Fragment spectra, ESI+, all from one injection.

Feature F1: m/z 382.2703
382.2702(100) <precursor>
364.2595(22) <C20H34N3O3+>
242.1862(6) <C12H24N3O2+>
240.1132(4)
206.0716(7)
205.0692(7)
204.0656(12) <C11H10NO3+>
174.1238(10) <C7H16N3O2+>
130.0976(11) <C5H12N3O+>
116.0705(3) <C5H10NO2+>
Annotation: C20H36N3O4+; most likely C20H35N3O4 as [M+H]+. No structure assigned. (p = 0.79). Retention time: 2.3 min.

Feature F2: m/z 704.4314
704.4337(100) <precursor>
687.4252(9)
686.4227(41) <C37H61NNaO9+>
673.4104(20)
672.4068(86) <C36H59NNaO9+>
668.4111(4)
654.3959(8)
597.3954(3)
596.3919(3)
288.1920(3)
Annotation: Tentative composition C37H63NNaO10+. (p = 0.64). Retention time: 2.3 min.

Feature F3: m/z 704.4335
704.4337(100) <precursor>
687.4261(13)
686.4230(42) <C37H61NNaO9+>
673.4099(19)
672.4070(71) <C36H59NNaO9+>
668.4131(6)
654.3963(8)
560.3534(3)
346.1253(4) <C16H21NNaO6+>
288.1922(4)
Annotation: Tentative composition C37H63NNaO10+. (p = 0.64). Retention time: 2.3 min.

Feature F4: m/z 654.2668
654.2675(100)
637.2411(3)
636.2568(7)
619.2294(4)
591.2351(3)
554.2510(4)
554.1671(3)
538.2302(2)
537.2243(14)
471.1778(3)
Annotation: Precursor loses NH3 to 637.2411, H2O to 636.2568, H2O + NH3 to 619.2294. Candidate ion formulas, none certain: C33H40N3O11+ (score 0.27, explains 97%); C34H44N3O6S2+ (score 0.12, explains 100%). Retention time: 2.4 min.

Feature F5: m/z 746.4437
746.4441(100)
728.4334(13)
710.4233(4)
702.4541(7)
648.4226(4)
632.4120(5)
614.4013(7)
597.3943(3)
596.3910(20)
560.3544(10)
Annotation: Precursor loses H2O to 728.4334, 2 H2O to 710.4233, CO2 to 702.4541, C5H8O4 to 614.4013. Candidate ion formulas, none certain: C36H64N3O13+ (score 0.27, explains 92%); C48H60NO6+ (score 0.15, explains 93%). Retention time: 2.4 min.

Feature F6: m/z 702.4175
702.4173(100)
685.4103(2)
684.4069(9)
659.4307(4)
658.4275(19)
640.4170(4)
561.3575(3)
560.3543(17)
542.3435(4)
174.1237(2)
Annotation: Precursor loses H2O to 684.4069, CO2 to 658.4275. Low-mass fragments fit 174.1237 C7H16N3O2+. Candidate ion formulas, none certain: C34H60N3O12+ (score 0.30, explains 87%). Retention time: 2.4 min.

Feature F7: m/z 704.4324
704.4324(100) <precursor>
687.4259(7)
686.4224(31) <C35H56N7O7+>
668.4117(7) <C35H54N7O6+>
650.4013(2) <C35H52N7O5+>
615.4044(4)
614.4012(18) <C32H52N7O5+>
597.3939(8)
596.3907(36)
446.2859(2)
Annotation: Tentative composition C35H58N7O8+. Another ion of the same compound would help confirm this. (p = 0.51). Retention time: 2.5 min.

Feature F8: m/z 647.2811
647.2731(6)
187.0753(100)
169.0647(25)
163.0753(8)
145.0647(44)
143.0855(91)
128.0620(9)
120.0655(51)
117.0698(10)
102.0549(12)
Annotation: Low-mass fragments fit 143.0855 C11H11+, 120.0655 C4H10NO3+, 117.0698 C9H9+, 102.0549 C4H8NO2+. Candidate ion formulas, none certain: C32H43N2O12+ (score 0.24, explains 100%). Retention time: 2.5 min.

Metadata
Source: Streptomyces sp.
Instrument: Q Exactive
Preparation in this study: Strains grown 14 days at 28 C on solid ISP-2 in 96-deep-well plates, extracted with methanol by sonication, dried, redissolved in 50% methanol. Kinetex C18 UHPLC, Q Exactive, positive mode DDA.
Time: 14 days
Material: culture extract
Extract: methanol
Medium: ISP-2 agar
Method: C18 reversed phase, positive mode DDA, Q Exactive
Title: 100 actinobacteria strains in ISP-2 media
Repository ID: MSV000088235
